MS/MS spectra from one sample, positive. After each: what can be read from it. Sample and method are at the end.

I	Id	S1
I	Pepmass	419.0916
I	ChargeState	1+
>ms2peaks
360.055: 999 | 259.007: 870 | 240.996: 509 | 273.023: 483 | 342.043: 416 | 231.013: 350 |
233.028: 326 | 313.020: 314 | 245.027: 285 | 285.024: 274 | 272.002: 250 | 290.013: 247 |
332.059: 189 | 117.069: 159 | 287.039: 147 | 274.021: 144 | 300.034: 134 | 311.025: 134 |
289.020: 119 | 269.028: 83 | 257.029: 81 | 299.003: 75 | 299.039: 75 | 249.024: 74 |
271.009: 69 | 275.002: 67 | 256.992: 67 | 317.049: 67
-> Small ions: 117.069 C9H9+. tR 0.9 min.

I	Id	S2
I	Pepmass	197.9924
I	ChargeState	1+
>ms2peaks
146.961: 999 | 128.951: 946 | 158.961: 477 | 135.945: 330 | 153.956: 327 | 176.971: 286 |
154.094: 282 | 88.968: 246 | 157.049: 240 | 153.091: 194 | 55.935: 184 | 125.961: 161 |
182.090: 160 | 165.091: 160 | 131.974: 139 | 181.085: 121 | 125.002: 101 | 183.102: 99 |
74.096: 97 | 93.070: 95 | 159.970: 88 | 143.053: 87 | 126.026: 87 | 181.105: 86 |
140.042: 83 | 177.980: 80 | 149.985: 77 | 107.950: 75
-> Not annotated. tR 1.4 min.

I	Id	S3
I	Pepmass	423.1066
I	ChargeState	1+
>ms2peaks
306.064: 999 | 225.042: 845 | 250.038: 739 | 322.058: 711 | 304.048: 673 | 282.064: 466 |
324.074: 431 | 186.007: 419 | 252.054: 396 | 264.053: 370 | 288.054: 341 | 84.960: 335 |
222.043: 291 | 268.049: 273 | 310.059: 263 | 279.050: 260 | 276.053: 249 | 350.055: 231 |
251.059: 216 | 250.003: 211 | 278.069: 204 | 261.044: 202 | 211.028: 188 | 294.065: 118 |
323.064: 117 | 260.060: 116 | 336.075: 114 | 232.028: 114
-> Reads as metal adduct ion. tR 1.9 min.

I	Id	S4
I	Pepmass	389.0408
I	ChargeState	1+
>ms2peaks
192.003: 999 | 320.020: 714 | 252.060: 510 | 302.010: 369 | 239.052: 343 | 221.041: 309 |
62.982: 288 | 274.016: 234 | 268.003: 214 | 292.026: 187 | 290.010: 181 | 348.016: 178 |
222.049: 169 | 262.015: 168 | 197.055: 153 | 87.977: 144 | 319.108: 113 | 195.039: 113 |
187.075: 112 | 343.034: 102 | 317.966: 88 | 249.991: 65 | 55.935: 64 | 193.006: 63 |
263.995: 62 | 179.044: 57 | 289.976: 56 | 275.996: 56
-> Reads as metal adduct ion. tR 2.1 min.

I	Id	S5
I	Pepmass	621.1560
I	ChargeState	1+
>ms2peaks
192.003: 999 C7H5NaO5+• | 252.060: 918 C10H13NaO6+• | 221.042: 414 C9H10NaO5+ | 239.052: 357 C9H12NaO6+ | 240.059: 326 | 342.092: 305 C13H19NaO9+• |
62.982: 258 | 187.075: 236 C12H11O2+ | 320.022: 220 | 285.023: 220 C11H9O9+ | 197.054: 180 | 299.037: 172 C10H12NaO9+ |
243.013: 172 C9H7O8+ | 257.028: 97 C10H9O8+ | 179.044: 91 | 87.977: 89 | 245.027: 88 C7H10NaO8+ | 310.019: 87 |
202.086: 82 | 222.049: 78 | 240.998: 77 C9H5O8+ | 282.023: 75 | 374.069: 71 | 439.071: 71 |
259.043: 70 | 284.037: 63 | 342.048: 61 | 323.123: 56
-> Tentative composition C30H30NaO13+. tR 2.1 min.

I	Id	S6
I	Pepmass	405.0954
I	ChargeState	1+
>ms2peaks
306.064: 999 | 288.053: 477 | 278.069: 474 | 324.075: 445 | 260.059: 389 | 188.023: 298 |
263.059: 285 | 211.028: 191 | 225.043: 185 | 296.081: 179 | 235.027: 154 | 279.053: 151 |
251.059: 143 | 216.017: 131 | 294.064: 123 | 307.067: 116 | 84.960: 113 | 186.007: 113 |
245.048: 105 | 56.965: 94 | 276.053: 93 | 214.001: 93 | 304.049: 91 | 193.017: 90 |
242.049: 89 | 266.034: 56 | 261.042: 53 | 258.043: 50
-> Reads as metal adduct ion. tR 2.2 min.

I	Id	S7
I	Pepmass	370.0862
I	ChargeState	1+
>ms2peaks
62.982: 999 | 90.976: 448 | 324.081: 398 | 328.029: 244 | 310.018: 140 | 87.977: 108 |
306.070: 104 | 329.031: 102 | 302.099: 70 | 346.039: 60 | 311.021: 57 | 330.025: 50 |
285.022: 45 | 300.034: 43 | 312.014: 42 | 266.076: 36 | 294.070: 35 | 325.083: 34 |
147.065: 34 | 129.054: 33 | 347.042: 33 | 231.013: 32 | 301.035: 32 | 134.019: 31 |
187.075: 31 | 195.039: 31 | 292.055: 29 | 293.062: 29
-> Losses from the precursor: CH2O2 to 324.081, CH2O2 + H2O to 306.070. tR 2.3 min.

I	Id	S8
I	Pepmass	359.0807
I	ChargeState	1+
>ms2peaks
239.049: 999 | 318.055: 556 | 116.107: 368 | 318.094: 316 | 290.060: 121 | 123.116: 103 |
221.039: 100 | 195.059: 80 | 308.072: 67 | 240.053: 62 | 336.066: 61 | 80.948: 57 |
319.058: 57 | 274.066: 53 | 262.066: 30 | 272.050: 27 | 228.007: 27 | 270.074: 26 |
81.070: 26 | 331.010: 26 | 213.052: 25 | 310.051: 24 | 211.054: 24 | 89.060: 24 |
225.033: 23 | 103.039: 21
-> Small ions: 123.116 C9H15+, 116.107 C6H14NO+. tR 2.3 min.

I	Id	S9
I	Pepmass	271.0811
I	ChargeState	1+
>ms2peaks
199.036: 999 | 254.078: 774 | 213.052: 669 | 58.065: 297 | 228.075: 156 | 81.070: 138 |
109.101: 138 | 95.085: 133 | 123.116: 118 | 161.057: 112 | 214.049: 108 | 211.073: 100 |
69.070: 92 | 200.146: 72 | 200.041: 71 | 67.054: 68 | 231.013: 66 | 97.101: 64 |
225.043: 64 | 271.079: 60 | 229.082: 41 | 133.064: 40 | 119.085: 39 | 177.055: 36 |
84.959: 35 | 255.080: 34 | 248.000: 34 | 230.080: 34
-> Losses from the precursor: HNCO to 228.075. Small ions: 109.101 C8H13+, 97.101 C7H13+, 95.085 C7H11+, 81.070 C6H9+, 69.070 C5H9+, 67.054 C5H7+, 58.065 C3H8N+. tR 2.5 min.

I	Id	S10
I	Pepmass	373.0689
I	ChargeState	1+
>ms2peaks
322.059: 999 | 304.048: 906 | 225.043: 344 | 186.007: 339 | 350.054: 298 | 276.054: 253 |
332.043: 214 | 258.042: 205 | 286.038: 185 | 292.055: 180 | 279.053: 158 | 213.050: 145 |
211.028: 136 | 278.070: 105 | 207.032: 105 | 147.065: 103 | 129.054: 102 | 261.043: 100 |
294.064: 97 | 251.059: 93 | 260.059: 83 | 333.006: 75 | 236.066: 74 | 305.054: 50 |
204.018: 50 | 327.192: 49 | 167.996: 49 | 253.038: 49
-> Small ions: 147.065 C6H11O4+, 129.054 C6H9O3+. tR 2.6 min.

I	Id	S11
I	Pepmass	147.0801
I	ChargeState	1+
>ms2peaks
147.080: 999 C10H11O+ precursor | 91.054: 195 C7H7+ (loss of C3H4O) | 124.015: 164 | 123.964: 161 | 119.085: 145 C9H11+ (loss of CO) | 118.065: 84 |
105.070: 72 C8H9+ (loss of C2H2O) | 119.049: 61 C8H7O+ (loss of C2H4) | 120.044: 44 | 142.026: 29 | 107.049: 25 C7H7O+ (loss of C3H4) | 119.068: 24 |
103.054: 23 C8H7+ (loss of C2H4O) | 100.112: 19 | 97.008: 18 | 138.034: 18 | 129.070: 18 C10H9+ (loss of H2O) | 132.057: 16 |
81.070: 14 C6H9+ (loss of C4H2O) | 124.999: 14 | 130.912: 13
-> The ion is C10H11O+. This scan alone may not settle the call. tR 2.7 min.
Structure candidates, most likely first: 2-Methyl-3-phenyl-2-propenal, CC(C=O)=Cc1ccccc1 as [M+H]+ (0.30); 5-(cyclopenten-1-yl)-4-hydroxycyclopent-2-en-1-one, O=C1C=CC(O)C1C1=CCCC1 as [M+H-H2O]+ (0.07); 2-phenylbut-3-enal, C=CC(C=O)c1ccccc1 as [M+H]+ (0.04); something else (0.59)

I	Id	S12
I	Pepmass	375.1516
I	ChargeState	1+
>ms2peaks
334.125: 999 C15H21NNaO6+ (loss of C2H3N) | 302.099: 790 C14H17NNaO5+ (loss of C3H7NO) | 271.081: 699 C13H14NNaO4+• | 199.036: 434 C10H8NaO3+ | 254.078: 406 C13H13NNaO3+ | 272.088: 338 C13H15NNaO4+ |
228.075: 307 C12H13NaO3+• | 213.052: 172 C11H10NaO3+ | 335.128: 104 | 270.073: 92 C13H13NNaO4+ | 303.102: 86 | 161.057: 53 C8H10NaO2+ |
200.040: 41 | 255.081: 40 | 253.070: 31 | 229.080: 27 | 243.087: 27 | 210.065: 27 |
273.092: 26 | 214.084: 25 | 211.073: 24 | 242.079: 22 | 159.042: 22 | 375.151: 20 C17H24N2NaO6+ precursor
-> Tentative composition C17H24N2NaO6+. This ion alone may not settle the call. tR 2.8 min.

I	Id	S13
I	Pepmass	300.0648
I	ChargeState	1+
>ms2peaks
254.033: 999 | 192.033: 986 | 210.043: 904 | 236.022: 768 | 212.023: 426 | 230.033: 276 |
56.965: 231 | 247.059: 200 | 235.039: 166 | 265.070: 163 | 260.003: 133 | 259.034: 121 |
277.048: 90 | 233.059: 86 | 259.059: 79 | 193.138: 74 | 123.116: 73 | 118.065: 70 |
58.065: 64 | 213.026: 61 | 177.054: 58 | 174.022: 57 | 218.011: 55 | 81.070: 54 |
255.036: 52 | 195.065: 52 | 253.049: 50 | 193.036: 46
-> Small ions: 118.065 C8H8N+, 81.070 C6H9+, 58.065 C3H8N+. tR 3.1 min.

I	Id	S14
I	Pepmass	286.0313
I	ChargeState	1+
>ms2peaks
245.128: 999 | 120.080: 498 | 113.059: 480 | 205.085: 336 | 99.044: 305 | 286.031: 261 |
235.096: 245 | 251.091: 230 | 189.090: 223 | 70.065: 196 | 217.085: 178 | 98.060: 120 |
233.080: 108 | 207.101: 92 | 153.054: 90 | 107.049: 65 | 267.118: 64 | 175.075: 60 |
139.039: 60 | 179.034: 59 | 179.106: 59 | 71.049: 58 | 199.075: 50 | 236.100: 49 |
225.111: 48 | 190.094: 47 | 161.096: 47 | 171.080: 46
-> The ion is C12H9NNaO6+. This ion alone may not settle the call. Some main peaks are unassigned, so the spectrum may be mixed. tR 3.2 min.

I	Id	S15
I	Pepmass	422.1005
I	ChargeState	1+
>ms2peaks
375.063: 999 C17H15N2O6S+ (loss of CH5NO) | 318.042: 691 C15H12NO5S+ | 329.058: 416 C16H13N2O4S+ (loss of C2H7NO3) | 305.058: 340 C14H13N2O4S+ | 404.090: 315 C18H18N3O6S+ (loss of H2O) | 347.068: 221 C16H15N2O5S+ (loss of C2H5NO2) |
248.037: 187 C12H10NO3S+ | 259.053: 146 C13H11N2O2S+ | 299.034: 104 | 376.065: 95 | 304.050: 92 | 258.045: 90 |
319.043: 80 | 247.029: 75 | 376.100: 54 | 330.060: 53 | 358.086: 52 C17H16N3O4S+ (loss of CH2O2 + H2O) | 262.052: 49 C13H12NO3S+ |
405.094: 44 | 306.064: 42 | 345.077: 41 | 302.035: 40 | 244.066: 39 | 319.076: 37 |
204.047: 35 | 348.073: 35 | 88.039: 23
-> Tentative composition C18H20N3O7S+. tR 3.3 min.
Structure candidates for C18H19N3O7S [M+H]+, most likely first: CC(C)COc1ccc(-c2nc(C(=O)O)c(C(=O)NCC(=O)O)s2)cc1C=NO (in silico) (0.10); COc1cc(S(=O)(=O)Nc2ccc(C(=O)NCC(=O)O)cc2)ccc1NC(C)=O (0.07); something else (0.83)

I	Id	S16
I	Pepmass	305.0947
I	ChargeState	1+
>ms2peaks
273.069: 999 C14H13N2O2S+ (loss of CH4O) | 113.059: 464 C6H9O2+ | 287.053: 215 | 245.074: 186 C13H13N2OS+ (loss of C2H4O2) | 274.072: 83 | 219.065: 69 |
204.047: 54 C11H10NOS+ | 243.065: 53 | 230.065: 44 | 245.044: 39 | 114.063: 38 | 261.075: 38 |
216.035: 27 | 217.079: 25 | 217.048: 21 | 256.042: 20
-> Tentative composition C15H17N2O3S+. tR 3.3 min.

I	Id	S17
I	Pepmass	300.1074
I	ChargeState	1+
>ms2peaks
265.070: 999 C13H13O6+ (loss of H2O + NH3) | 247.060: 647 C13H11O5+ (loss of 2 H2O + NH3) | 283.081: 197 C13H15O7+ (loss of NH3) | 116.107: 156 | 135.080: 154 C9H11O+ | 123.117: 154 C9H15+ |
158.024: 151 | 219.065: 145 C12H11O4+ (loss of CH7NO3) | 264.065: 121 | 282.075: 120 | 69.033: 117 C4H5O+ | 81.070: 115 C6H9+ |
202.107: 103 C9H16NO4+ (loss of C4H2O3) | 163.073: 103 | 266.074: 83 | 129.054: 74 C6H9O3+ | 107.085: 61 C8H11+ | 216.122: 57 C10H18NO4+ (loss of C3O3) |
84.081: 53 | 248.063: 50 | 282.132: 50 | 253.107: 49 | 201.054: 47 C12H9O3+ (loss of CH9NO4) | 145.049: 46 C6H9O4+ |
143.094: 44 | 83.049: 44 C5H7O+ | 95.085: 42 C7H11+ | 281.121: 41
-> Tentative composition C13H18NO7+. tR 3.3 min.

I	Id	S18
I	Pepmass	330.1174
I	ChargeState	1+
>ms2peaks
277.070: 999 C14H13O6+ (loss of 2 H2O + NH3) | 263.054: 394 C13H11O6+ (loss of CH9NO2) | 163.072: 351 | 205.049: 284 C11H9O4+ | 144.081: 223 | 233.080: 189 C13H13O4+ (loss of CH7NO4) |
177.088: 180 | 201.054: 166 C12H9O3+ | 207.099: 115 | 295.080: 113 C14H15O7+ (loss of H2O + NH3) | 249.075: 109 C13H13O5+ (loss of CH7NO3) | 116.107: 95 |
278.074: 73 | 245.044: 67 C13H9O5+ (loss of CH11NO3) | 189.054: 58 C11H9O3+ | 259.059: 58 C14H11O5+ (loss of H9NO3) | 231.064: 52 C13H11O4+ (loss of CH9NO4) | 177.054: 48 C10H9O3+ |
191.070: 48 C11H11O3+ | 145.065: 44 C10H9O+ | 173.059: 41 C11H9O2+ | 217.049: 41 C12H9O4+ | 219.065: 40 C12H11O4+ | 123.116: 38 |
102.091: 35 | 229.074: 34 | 290.009: 34 | 264.058: 34
-> Tentative composition C14H20NO8+. tR 3.4 min.

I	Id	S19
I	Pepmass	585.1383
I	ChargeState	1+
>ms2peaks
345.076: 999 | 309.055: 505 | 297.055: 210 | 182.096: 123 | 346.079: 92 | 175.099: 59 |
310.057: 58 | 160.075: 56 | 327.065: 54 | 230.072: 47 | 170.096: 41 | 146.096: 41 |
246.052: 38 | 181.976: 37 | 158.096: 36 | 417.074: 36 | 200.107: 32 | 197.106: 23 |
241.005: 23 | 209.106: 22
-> Unknown. tR 3.7 min.

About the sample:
Organism: Alternaria
Instrument: Q Exactive
Study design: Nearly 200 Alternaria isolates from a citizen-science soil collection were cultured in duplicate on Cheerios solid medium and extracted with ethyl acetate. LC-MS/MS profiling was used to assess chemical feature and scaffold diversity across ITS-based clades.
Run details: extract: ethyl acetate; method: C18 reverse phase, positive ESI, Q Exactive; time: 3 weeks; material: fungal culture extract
Study: Chemical and Genetic Fungal Diversity
